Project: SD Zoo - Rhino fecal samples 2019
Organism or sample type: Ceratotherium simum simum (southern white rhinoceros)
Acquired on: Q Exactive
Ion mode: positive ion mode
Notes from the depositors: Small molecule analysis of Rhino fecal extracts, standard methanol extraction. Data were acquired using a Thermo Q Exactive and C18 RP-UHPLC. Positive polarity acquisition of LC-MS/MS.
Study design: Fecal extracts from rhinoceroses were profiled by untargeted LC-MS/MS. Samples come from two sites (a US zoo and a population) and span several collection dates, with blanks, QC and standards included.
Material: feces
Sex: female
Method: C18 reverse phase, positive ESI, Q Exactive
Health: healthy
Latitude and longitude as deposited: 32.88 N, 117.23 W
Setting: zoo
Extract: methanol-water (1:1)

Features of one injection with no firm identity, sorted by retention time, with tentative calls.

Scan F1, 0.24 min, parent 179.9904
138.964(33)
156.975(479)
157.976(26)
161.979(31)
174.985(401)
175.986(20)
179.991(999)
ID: Likely inorganic or metal-containing ion. Confidence 0.80.

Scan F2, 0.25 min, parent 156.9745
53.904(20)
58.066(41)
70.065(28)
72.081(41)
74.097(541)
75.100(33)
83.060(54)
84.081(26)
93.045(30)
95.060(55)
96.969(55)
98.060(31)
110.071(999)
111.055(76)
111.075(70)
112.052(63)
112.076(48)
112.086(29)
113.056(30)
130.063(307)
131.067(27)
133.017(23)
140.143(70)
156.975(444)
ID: Unassigned.

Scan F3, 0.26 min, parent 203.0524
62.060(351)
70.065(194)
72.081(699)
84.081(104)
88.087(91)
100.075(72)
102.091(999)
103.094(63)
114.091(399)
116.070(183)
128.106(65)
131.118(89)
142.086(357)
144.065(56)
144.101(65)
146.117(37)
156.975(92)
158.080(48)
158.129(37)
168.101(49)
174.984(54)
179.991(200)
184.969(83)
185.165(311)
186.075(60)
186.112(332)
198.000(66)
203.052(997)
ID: Not annotated.

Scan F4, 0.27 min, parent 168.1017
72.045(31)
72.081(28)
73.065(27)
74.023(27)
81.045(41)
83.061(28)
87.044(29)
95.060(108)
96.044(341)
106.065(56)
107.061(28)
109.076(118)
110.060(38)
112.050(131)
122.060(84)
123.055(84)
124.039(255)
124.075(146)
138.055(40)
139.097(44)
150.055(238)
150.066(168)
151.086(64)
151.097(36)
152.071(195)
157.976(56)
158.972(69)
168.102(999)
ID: Composition C9H14NO2+; not identified further. May be an in-source fragment.

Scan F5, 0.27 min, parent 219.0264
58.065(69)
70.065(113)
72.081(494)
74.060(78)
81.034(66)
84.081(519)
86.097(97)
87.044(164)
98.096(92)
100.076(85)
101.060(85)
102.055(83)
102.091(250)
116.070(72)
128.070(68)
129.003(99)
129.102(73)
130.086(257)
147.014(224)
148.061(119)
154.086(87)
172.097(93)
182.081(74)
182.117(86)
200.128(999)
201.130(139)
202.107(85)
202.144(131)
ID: Small ions: 102.055 C4H8NO2+, 81.034 C5H5O+, 74.060 C3H8NO+, 70.065 C4H8N+, 58.065 C3H8N+.

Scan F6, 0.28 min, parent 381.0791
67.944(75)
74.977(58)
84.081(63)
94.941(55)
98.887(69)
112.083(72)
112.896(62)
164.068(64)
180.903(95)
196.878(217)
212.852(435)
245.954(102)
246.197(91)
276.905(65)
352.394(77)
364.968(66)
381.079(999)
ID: Likely inorganic or metal-containing ion. Confidence 0.65.

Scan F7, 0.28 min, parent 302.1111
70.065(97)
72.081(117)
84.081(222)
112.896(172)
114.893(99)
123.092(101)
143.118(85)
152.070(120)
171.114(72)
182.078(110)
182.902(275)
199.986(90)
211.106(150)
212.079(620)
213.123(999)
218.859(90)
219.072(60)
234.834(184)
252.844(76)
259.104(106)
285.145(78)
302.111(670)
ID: Losses from the precursor: HNCO to 259.104. Small ions: 152.070 C8H10NO2+, 143.118 C7H15N2O+, 123.092 C7H11N2+, 84.081 C5H10N+, 72.081 C4H10N+, 70.065 C4H8N+. Possible markers: 84.081 (lysine or pipecolate immonium).

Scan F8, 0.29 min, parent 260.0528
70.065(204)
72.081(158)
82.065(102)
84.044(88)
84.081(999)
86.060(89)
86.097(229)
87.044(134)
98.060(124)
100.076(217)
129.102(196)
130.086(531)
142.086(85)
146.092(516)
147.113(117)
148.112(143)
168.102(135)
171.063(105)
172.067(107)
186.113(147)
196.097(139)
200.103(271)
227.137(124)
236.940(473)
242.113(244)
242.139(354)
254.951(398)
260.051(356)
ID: Ion formula probably C6H15NO8P+. This spectrum alone may not be enough to confirm it.

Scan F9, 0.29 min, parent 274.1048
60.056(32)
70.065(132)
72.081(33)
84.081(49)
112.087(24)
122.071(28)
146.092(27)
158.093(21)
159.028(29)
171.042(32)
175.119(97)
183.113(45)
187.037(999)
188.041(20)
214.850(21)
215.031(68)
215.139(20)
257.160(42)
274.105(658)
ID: Small ions: 70.065 C4H8N+. Candidate ion formulas, none certain: C8H21NO7P+ (score 0.30, explains 48%).

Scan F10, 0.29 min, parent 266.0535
55.055(161) <C4H7+>
70.065(204) <C4H8N+>
72.081(113) <C4H10N+>
83.049(88) <C5H7O+>
84.081(201) <C5H10N+>
86.060(157) <C4H8NO+>
98.060(136) <C5H8NO+>
98.975(117)
101.060(258) <C5H9O2+>
104.107(211)
114.055(91) <C5H8NO2+>
114.893(91)
116.070(289) <C5H10NO2+>
122.071(360) <C6H8N3+>
133.031(79)
134.033(429)
144.047(136)
150.006(223) <C4H5KN3O+>
150.055(999) <C8H8NO2+>
150.077(247)
150.090(95)
166.061(263) <C7H8N3O2+ loss of C2H5KO2>
194.101(182)
229.119(88)
230.102(163)
230.121(92)
248.112(225)
266.053(271) <precursor>
ID: Tentatively Deoxycytidine, N=c1ccn(C2CC(O)C(CO)O2)c(O)n1 (C9H13N3O4, [M+K]+). Confidence 0.57.
Chance of each structure for C9H13N3O4 [M+K]+: Deoxycytidine, N=c1ccn(C2CC(O)C(CO)O2)c(O)n1: 0.57 | other: 0.43

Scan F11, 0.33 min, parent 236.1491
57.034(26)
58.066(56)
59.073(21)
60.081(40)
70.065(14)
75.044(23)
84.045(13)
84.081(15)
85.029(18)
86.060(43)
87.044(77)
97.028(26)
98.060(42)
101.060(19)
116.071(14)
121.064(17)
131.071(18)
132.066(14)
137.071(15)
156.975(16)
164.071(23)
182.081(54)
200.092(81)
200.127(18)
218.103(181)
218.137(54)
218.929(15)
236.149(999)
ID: Composition C10H22NO5+; not identified further. This scan alone may not settle the call.

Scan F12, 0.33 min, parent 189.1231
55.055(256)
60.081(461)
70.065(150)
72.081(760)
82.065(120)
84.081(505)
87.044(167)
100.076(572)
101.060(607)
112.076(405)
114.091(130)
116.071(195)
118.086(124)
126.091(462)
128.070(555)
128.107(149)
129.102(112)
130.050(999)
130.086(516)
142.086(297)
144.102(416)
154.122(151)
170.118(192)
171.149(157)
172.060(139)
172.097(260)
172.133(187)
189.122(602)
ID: Losses from the precursor: NH3 to 172.097, CH3NO to 144.102, C3H9N to 130.050, C5H7NO3 to 60.081. Small ions: 172.097 C8H14NO3+, 144.102 C7H14NO2+, 142.086 C7H12NO2+, 130.086 C6H12NO2+, 130.050 C5H8NO3+, 129.102 C6H13N2O+, 128.107 C7H14NO+, 128.070 C6H10NO2+, 126.091 C7H12NO+, 118.086 C5H12NO2+, 116.071 C5H10NO2+, 114.091 C6H12NO+, 112.076 C6H10NO+, 101.060 C5H9O2+, 100.076 C5H10NO+, 87.044 C4H7O2+, 84.081 C5H10N+, 82.065 C5H8N+, 72.081 C4H10N+, 70.065 C4H8N+, 60.081 C3H10N+. Possible markers: 84.081 (lysine or pipecolate immonium).

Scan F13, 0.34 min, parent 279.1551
72.081(108) <C4H10N+>
81.034(316) <C5H5O+>
84.081(860) <C5H10N+>
86.097(125) <C5H12N+>
97.028(138) <C5H5O2+>
98.060(146) <C5H8NO+>
100.076(92) <C5H10NO+>
101.059(87) <C5H9O2+>
116.071(81) <C5H10NO2+>
128.070(649) <C6H10NO2+>
130.050(97) <C5H8NO3+>
130.086(541) <C6H12NO2+>
142.086(109) <C7H12NO2+>
158.922(92)
163.061(999)
164.065(246)
164.107(94) <C10H14NO+>
180.065(177) <C9H10NO3+ loss of C2H13NO3>
180.102(81) <C10H14NO2+ loss of CH9NO4>
180.904(606)
225.123(273) <C11H17N2O3+ loss of 3 H2O>
226.072(102)
243.134(90) <C11H19N2O4+ loss of 2 H2O>
244.081(124)
244.118(146) <C11H18NO5+ loss of H2O + NH3>
262.092(156)
262.128(312) <C11H20NO6+ loss of NH3>
279.156(115) <precursor>
ID: Ion formula probably C11H23N2O6+. Confidence 0.69.
Chance of each structure for C11H22N2O6 [M+H]+: NC(CCCCNCC(=O)C(O)C(O)CO)C(=O)O: 0.46 | other: 0.54

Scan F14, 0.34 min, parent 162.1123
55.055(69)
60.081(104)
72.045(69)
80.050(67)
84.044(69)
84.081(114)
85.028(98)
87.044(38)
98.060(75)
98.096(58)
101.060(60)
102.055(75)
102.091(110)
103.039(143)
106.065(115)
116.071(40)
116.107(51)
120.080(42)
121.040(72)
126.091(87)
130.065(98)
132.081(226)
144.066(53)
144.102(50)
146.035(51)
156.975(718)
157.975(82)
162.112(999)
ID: Composition C7H16NO3+; not identified further.

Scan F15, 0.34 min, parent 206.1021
60.045(344) <C2H6NO+>
71.049(177) <C4H7O+>
72.081(456) <C4H10N+>
74.060(248) <C3H8NO+>
84.081(281) <C5H10N+>
86.060(247) <C4H8NO+>
87.044(271) <C4H7O2+>
98.060(103) <C5H8NO+>
100.076(212) <C5H10NO+>
101.060(173) <C5H9O2+>
112.076(130) <C6H10NO+ loss of C2H6O4>
116.071(134) <C5H10NO2+ loss of C3H6O3>
118.086(269) <C5H12NO2+ loss of C3H4O3>
124.076(131) <C7H10NO+ loss of CH6O4>
128.071(140) <C6H10NO2+ loss of C2H6O3>
130.086(262) <C6H12NO2+ loss of C2H4O3>
142.086(338) <C7H12NO2+ loss of CH2O2 + H2O>
145.105(237)
146.081(150) <C6H12NO3+ loss of C2H4O2>
159.113(139)
160.097(329) <C7H14NO3+ loss of CH2O2>
160.133(170)
170.081(206) <C8H12NO3+ loss of 2 H2O>
170.118(176)
187.115(169)
188.092(337) <C8H14NO4+ loss of H2O>
188.128(999)
206.103(769) <precursor>
ID: C8H16NO5+; most likely C8H15NO5 as [M+H]+. No structure assigned. Class: Carboxylic acids and derivatives. Confidence 0.94.

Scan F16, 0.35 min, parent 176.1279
55.055(118) <C4H7+>
58.066(141) <C3H8N+>
59.050(24) <C3H7O+>
60.056(81)
70.065(149) <C4H8N+>
72.081(79) <C4H10N+>
74.060(23) <C3H8NO+>
76.076(153) <C3H10NO+>
82.065(42) <C5H8N+ loss of C3H10O3>
83.049(75) <C5H7O+ loss of C3H11NO2>
84.081(28) <C5H10N+ loss of C3H8O3>
86.060(75) <C4H8NO+ loss of C4H10O2>
87.044(69) <C4H7O2+ loss of C4H11NO>
98.060(46) <C5H8NO+ loss of C3H10O2>
101.060(352) <C5H9O2+ loss of C3H9NO>
112.076(108) <C6H10NO+ loss of C2H8O2>
112.112(189) <C7H14N+ loss of CH2O2 + H2O>
116.071(111) <C5H10NO2+ loss of C3H8O>
130.086(53) <C6H12NO2+ loss of C2H6O>
130.097(28)
130.122(29) <C7H16NO+ loss of CH2O2>
140.071(31)
140.107(515) <C8H14NO+ loss of 2 H2O>
153.014(20)
158.081(137)
158.093(25)
158.118(187) <C8H16NO2+ loss of H2O>
176.128(999) <precursor>
ID: Tentatively 5-(2-hydroxypropylamino)pentanoic acid, CC(O)CNCCCCC(=O)O (C8H17NO3, [M+H]+). Confidence 0.61.
Chance of each structure for C8H17NO3 [M+H]+: 5-(2-hydroxypropylamino)pentanoic acid, CC(O)CNCCCCC(=O)O: 0.61 | 5-(3-hydroxypropylamino)pentanoic acid, O=C(O)CCCCNCCCO: 0.09 | other: 0.30

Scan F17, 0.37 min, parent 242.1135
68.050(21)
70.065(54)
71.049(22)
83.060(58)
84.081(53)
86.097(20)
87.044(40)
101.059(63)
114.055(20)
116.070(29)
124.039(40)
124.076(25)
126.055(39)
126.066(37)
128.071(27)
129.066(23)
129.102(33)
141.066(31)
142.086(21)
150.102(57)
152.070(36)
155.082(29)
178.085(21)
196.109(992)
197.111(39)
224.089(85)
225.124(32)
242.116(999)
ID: Losses from the precursor: CH2O2 to 196.109. Small ions: 150.102 C8H12N3+, 101.059 C5H9O2+, 84.081 C5H10N+, 83.060 C4H7N2+, 70.065 C4H8N+.

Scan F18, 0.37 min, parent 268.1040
55.055(29)
87.044(22)
101.060(43) <C5H9O2+>
110.071(33)
122.060(24)
136.062(999) <C5H6N5+ protonated adenine>
137.046(36)
150.055(739) <C8H8NO2+>
151.058(143)
152.057(109)
153.041(109) <C5H5N4O2+>
167.081(22)
168.066(45) <C8H10NO3+>
268.105(124) <precursor>
ID: Likely Adenosine, Nc1ncnc2c1ncn2C1OC(CO)C(O)C1O (C10H13N5O4, [M+H]+). Class: Purine nucleosides. Confidence 0.75.
Chance of each structure for C10H13N5O4 [M+H]+: Adenosine, Nc1ncnc2c1ncn2C1OC(CO)C(O)C1O: 0.75 | other: 0.25

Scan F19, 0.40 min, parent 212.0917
55.055(89) <C4H7+>
70.065(165) <C4H8N+>
83.049(51) <C5H7O+>
87.044(172) <C4H7O2+>
96.044(66) <C5H6NO+>
97.028(38) <C5H5O2+>
101.060(248) <C5H9O2+>
108.044(59) <C6H6NO+>
111.055(46)
112.039(298) <C5H6NO2+>
116.070(33)
125.070(34)
126.054(166) <C6H8NO2+ loss of C4H6O2>
126.065(49)
134.059(61) <C8H8NO+ loss of C2H6O3>
152.071(290) <C8H10NO2+ loss of C2H4O2>
152.082(39)
166.085(124) <C9H12NO2+ loss of CH2O2>
168.065(35) <C8H10NO3+ loss of C2H4O>
170.913(41)
176.069(70)
188.925(161)
193.072(32)
193.096(43)
193.930(216)
194.079(850)
195.083(49)
212.090(999) <precursor>
ID: C10H14NO4+; most likely C10H13NO4 as [M+H]+. No structure assigned. Confidence 0.87.
Chance of each structure for C10H13NO4 [M+H]+: 4-[2-formyl-5-(hydroxymethyl)pyrrol-1-yl]butanoic acid, O=Cc1ccc(CO)n1CCCC(=O)O: 0.31 | other: 0.69
